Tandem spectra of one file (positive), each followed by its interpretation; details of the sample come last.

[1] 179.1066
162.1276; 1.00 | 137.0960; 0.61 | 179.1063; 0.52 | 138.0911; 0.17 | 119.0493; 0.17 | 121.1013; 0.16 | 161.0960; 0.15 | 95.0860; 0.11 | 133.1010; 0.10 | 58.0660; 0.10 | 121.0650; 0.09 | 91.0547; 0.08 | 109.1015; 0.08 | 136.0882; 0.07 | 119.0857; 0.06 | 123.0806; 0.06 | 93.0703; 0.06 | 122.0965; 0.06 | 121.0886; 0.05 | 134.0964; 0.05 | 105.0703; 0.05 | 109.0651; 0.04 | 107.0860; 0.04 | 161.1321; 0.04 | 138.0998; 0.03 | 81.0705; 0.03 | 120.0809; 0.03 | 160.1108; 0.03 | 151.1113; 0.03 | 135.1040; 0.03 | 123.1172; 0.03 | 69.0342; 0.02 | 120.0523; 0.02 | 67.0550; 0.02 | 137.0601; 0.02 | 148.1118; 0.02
Ion formula C11H15O2+; adduct and structure open. This scan alone may not settle the call. It comes off at 14.6 min.

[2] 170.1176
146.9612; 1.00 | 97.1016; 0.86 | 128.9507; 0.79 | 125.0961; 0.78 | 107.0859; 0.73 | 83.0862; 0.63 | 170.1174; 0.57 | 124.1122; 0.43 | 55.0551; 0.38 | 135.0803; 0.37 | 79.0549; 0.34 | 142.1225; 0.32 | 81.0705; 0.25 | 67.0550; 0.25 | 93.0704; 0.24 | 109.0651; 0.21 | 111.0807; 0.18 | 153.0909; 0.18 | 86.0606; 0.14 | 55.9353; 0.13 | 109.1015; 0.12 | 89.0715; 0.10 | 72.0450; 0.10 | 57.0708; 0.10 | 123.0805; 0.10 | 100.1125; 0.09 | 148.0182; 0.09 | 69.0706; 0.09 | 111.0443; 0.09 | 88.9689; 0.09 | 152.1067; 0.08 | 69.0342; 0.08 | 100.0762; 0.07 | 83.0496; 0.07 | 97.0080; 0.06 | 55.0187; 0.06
Ion formula C9H16NO2+; adduct and structure open. It comes off at 14.7 min.
Assigned peaks: 55.0187 = C3H3O+ | 55.0551 = C4H7+ | 57.0708 = C4H9+ | 67.0550 = C5H7+ | 69.0342 = C4H5O+ | 69.0706 = C5H9+ | 72.0450 = C3H6NO+ | 79.0549 = C6H7+ | 81.0705 = C6H9+ | 83.0496 = C5H7O+ | 83.0862 = C6H11+ | 86.0606 = C4H8NO+ | 93.0704 = C7H9+ | 97.1016 = C7H13+ | 100.0762 = C5H10NO+ | 100.1125 = C6H14N+ | 107.0859 = C8H11+ | 109.0651 = C7H9O+ | 109.1015 = C8H13+ | 111.0443 = C6H7O2+ | 111.0807 = C7H11O+ | 124.1122 = C8H14N+ | 125.0961 = C8H13O+ | 170.1174 = precursor

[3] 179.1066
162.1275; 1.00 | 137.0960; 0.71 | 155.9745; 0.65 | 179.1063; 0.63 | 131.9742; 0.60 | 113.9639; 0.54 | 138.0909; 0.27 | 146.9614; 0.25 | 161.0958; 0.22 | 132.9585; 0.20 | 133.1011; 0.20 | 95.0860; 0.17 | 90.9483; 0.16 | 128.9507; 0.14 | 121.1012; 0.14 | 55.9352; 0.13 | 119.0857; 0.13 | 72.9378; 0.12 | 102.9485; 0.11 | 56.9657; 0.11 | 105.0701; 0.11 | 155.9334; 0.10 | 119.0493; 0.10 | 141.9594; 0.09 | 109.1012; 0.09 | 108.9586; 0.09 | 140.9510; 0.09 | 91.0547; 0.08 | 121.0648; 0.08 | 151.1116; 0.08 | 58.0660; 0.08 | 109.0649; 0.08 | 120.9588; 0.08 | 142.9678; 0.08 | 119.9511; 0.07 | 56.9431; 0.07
Best ion formula, uncertain: C11H15O2+. This scan alone may not settle the call. Some main peaks are unassigned, so the spectrum may be mixed. It comes off at 14.8 min.

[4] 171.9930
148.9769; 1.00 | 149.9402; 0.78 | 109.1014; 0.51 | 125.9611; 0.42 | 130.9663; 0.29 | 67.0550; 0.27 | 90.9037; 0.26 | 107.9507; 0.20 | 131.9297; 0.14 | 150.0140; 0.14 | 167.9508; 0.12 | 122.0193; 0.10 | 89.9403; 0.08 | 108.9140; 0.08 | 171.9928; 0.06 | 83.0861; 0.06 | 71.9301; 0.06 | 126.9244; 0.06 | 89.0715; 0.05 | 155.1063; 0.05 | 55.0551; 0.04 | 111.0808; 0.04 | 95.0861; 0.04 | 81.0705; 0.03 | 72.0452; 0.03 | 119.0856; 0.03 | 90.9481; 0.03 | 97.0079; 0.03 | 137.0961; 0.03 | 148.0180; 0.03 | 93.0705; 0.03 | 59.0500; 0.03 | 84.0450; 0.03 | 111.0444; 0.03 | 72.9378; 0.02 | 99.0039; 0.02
Reads as inorganic or metal-containing ion. It comes off at 14.8 min.

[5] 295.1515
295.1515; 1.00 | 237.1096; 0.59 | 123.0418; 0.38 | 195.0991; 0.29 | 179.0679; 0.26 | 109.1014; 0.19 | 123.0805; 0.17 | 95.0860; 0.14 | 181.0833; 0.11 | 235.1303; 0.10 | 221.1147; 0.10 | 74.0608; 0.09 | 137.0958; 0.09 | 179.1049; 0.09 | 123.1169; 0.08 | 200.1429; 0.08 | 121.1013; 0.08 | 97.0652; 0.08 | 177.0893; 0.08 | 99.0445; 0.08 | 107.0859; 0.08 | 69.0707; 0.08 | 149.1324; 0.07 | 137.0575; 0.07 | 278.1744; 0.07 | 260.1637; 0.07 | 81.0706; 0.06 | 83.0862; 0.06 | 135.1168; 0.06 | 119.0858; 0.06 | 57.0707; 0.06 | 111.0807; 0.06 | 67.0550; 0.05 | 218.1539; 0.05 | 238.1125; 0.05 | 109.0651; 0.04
Mass differences fit C2H4O2 to 235.1303. Fragments with one fitting formula: 123.1169 C9H15+, 119.0858 C9H11+, 109.1014 C8H13+, 107.0859 C8H11+, 99.0445 C5H7O2+, 97.0652 C6H9O+, 95.0860 C7H11+, 83.0862 C6H11+, 81.0706 C6H9+, 74.0608 C3H8NO+, 69.0707 C5H9+, 67.0550 C5H7+, 57.0707 C4H9+. It comes off at 14.6 min.

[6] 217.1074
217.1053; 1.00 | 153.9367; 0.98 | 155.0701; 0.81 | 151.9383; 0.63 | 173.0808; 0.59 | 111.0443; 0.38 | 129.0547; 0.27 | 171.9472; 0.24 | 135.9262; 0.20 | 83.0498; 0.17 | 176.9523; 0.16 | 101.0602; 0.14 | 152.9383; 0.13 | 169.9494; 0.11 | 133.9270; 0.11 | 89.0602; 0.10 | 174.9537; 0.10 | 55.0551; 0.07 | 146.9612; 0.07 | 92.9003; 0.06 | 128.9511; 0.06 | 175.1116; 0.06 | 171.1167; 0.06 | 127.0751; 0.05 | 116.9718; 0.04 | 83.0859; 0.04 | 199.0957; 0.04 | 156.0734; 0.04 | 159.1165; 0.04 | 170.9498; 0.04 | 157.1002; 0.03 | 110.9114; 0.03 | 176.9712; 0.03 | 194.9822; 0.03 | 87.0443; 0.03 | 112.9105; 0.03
Fragments with one fitting formula: 89.0602 C4H9O2+, 83.0498 C5H7O+, 55.0551 C4H7+. It comes off at 14.8 min.

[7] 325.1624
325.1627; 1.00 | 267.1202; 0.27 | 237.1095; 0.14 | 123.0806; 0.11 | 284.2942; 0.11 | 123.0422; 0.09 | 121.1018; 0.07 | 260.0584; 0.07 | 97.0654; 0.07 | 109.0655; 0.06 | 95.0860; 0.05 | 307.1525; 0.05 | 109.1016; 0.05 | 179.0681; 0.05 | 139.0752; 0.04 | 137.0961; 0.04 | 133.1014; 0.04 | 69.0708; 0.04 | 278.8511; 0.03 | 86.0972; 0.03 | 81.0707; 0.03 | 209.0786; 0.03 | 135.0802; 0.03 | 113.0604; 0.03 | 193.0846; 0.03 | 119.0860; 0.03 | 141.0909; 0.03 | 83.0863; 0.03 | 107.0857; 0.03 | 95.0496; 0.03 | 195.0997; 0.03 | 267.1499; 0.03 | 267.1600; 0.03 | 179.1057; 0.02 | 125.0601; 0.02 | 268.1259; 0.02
Mass differences fit H2O to 307.1525. Candidate ion formulas, none certain: C12H25N2O8+ 0.56. If right, neutral C12H24N2O8, [M+H]+. Assuming C12H25N2O8+: main product ions: 307.1525 C12H23N2O7+, 267.1202 C9H19N2O7+, 237.1095 C8H17N2O6+, 209.0786 C6H13N2O6+, 195.0997 C6H15N2O5+, 179.0681 C5H11N2O5+, 139.0752 C8H11O2+, 137.0961 C9H13O+, 125.0601 C7H9O2+, 119.0860 C9H11+, 113.0604 C6H9O2+, 109.1016 C8H13+, 109.0655 C7H9O+, 107.0857 C8H11+, 97.0654 C6H9O+, 95.0860 C7H11+, 95.0496 C6H7O+, 86.0972 C5H12N+, 83.0863 C6H11+, 81.0707 C6H9+, 69.0708 C5H9+. It comes off at 14.8 min.

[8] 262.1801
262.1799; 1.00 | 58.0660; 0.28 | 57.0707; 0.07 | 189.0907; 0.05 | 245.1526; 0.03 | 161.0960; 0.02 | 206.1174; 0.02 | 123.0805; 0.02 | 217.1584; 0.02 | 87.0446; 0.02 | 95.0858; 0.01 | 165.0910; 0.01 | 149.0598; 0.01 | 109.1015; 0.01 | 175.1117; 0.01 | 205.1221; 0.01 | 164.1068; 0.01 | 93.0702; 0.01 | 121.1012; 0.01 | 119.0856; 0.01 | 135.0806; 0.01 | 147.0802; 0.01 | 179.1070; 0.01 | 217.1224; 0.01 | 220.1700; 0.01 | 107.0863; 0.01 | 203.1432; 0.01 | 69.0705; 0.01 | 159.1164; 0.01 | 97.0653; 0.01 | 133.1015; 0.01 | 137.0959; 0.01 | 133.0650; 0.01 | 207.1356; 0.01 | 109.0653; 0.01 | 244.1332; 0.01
Fragments with one fitting formula: 109.1015 C8H13+, 95.0858 C7H11+, 87.0446 C4H7O2+, 58.0660 C3H8N+, 57.0707 C4H9+. Candidate ion formulas, none certain: C16H24NO2+ 0.29. It comes off at 14.7 min.

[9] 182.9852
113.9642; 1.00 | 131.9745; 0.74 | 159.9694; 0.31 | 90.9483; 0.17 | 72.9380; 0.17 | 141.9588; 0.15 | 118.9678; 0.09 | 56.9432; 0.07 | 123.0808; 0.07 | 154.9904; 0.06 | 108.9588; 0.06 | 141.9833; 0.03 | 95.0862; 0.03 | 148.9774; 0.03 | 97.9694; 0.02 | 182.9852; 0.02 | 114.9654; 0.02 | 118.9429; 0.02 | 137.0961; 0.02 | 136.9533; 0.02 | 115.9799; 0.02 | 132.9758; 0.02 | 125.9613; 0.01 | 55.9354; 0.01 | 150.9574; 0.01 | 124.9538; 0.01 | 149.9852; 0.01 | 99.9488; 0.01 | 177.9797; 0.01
Reads as inorganic or metal-containing ion. It comes off at 14.8 min.

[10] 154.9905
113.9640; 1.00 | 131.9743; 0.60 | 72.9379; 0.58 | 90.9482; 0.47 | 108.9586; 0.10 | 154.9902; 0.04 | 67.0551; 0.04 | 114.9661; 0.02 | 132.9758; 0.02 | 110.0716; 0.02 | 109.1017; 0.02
Reads as inorganic or metal-containing ion. It comes off at 14.8 min.

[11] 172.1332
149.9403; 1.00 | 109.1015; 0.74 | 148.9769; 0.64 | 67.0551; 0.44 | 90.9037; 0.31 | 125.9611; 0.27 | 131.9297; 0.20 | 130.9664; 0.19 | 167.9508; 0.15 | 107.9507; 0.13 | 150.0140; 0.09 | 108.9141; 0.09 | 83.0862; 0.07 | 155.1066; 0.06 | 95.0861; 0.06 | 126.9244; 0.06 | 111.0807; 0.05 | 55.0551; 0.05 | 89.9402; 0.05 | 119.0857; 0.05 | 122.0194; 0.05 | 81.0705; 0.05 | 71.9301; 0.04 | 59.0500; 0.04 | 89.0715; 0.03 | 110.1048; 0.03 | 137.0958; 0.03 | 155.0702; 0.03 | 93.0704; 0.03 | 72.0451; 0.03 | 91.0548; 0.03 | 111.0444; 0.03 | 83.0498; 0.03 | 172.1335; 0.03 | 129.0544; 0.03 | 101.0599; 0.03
Ion C9H18NO2+, likely [M+NH4]+ of C9H14O2; structure open. Some main peaks are unassigned, so the spectrum may be mixed. It comes off at 14.7 min.

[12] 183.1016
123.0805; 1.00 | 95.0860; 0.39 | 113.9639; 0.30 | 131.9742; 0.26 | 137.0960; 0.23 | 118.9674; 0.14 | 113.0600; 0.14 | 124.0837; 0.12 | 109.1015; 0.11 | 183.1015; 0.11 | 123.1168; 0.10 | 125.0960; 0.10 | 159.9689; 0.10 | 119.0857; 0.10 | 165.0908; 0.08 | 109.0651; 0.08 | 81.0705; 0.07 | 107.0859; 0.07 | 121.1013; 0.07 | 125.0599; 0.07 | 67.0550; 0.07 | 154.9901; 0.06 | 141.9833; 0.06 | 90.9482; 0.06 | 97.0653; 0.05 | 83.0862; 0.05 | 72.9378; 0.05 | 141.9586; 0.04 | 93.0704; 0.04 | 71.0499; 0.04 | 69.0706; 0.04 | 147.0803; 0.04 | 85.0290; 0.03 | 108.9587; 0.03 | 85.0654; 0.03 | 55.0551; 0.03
Ion C10H15O3+, likely [M+H]+ of C10H14O3; structure open. It comes off at 14.6 min.
Assigned peaks: 67.0550 = C5H7+ | 81.0705 = C6H9+ | 83.0862 = C6H11+ | 95.0860 = C7H11+ | 97.0653 = C6H9O+ | 107.0859 = C8H11+ | 109.0651 = C7H9O+ | 109.1015 = C8H13+ | 113.0600 = C6H9O2+ | 119.0857 = C9H11+ | 125.0599 = C7H9O2+ | 125.0960 = C8H13O+ | 137.0960 = C9H13O+ | 183.1015 = precursor

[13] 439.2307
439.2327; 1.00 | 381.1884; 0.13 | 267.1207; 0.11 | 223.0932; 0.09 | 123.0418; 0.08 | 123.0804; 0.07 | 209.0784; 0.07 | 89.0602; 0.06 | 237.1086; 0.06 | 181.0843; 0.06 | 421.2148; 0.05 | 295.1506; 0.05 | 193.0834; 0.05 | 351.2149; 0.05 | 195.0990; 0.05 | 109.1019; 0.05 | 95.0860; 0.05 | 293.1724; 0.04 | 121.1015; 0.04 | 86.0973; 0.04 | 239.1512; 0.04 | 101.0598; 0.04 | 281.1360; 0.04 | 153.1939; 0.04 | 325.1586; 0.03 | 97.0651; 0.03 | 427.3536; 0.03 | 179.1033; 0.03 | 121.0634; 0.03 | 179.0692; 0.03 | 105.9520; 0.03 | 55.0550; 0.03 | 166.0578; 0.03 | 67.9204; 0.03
Mass differences fit C6H10O4 to 293.1724. Fragments with one fitting formula: 109.1019 C8H13+, 95.0860 C7H11+, 89.0602 C4H9O2+, 86.0973 C5H12N+, 55.0550 C4H7+. Commonly read as 89.0602 (polyethylene glycol unit), 86.0973 (leucine or isoleucine immonium), though other structures fit. It comes off at 14.8 min.

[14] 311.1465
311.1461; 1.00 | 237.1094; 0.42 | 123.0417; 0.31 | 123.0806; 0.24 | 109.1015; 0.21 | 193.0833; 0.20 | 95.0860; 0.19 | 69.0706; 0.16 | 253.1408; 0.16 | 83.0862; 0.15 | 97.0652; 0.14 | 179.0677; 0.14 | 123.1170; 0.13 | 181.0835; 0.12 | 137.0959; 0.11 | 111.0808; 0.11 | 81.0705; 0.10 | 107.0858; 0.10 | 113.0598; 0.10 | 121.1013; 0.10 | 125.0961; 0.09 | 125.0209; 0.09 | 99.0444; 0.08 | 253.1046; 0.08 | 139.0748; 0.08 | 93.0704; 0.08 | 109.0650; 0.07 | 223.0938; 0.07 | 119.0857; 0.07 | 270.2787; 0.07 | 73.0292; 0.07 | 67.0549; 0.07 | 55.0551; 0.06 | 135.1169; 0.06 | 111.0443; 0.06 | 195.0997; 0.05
Fragments with one fitting formula: 135.1169 C10H15+, 123.1170 C9H15+, 119.0857 C9H11+, 109.1015 C8H13+, 107.0858 C8H11+, 95.0860 C7H11+, 93.0704 C7H9+, 83.0862 C6H11+, 81.0705 C6H9+, 73.0292 C3H5O2+, 69.0706 C5H9+, 67.0549 C5H7+, 55.0551 C4H7+. It comes off at 14.6 min.

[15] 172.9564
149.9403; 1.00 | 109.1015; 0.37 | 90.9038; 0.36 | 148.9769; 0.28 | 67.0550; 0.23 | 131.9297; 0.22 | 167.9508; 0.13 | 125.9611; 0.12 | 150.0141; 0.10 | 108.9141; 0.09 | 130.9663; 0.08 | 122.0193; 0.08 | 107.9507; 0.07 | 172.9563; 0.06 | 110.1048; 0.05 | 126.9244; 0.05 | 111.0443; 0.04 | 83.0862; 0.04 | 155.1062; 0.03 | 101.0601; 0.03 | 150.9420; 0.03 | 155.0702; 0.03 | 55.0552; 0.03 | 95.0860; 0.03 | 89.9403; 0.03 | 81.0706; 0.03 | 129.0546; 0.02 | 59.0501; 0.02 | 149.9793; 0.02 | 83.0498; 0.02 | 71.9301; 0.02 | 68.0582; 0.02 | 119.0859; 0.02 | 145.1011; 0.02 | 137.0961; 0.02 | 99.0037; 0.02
Reads as inorganic or metal-containing ion. This scan alone may not settle the call. It comes off at 14.7 min.

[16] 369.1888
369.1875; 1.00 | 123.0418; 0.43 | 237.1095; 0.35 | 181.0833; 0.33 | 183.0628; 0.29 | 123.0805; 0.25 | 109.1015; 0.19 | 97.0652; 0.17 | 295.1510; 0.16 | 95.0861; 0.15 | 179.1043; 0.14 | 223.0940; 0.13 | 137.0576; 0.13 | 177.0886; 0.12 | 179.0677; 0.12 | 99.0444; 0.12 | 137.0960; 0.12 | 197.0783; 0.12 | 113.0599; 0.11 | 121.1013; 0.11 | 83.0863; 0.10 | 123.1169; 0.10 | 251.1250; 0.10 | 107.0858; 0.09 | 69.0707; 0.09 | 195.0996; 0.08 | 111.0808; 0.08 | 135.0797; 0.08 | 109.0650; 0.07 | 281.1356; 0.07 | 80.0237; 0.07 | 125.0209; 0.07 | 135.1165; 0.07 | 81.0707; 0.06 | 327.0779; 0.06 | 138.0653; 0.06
Fragments with one fitting formula: 123.1169 C9H15+, 109.1015 C8H13+, 107.0858 C8H11+, 95.0861 C7H11+, 83.0863 C6H11+, 81.0707 C6H9+, 69.0707 C5H9+. It comes off at 14.6 min.

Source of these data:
Source given for the study: environmental samples
Material: algae extract 45% in marine DOM
Extract: PPL solid-phase extraction
Method: laboratory 12
Title: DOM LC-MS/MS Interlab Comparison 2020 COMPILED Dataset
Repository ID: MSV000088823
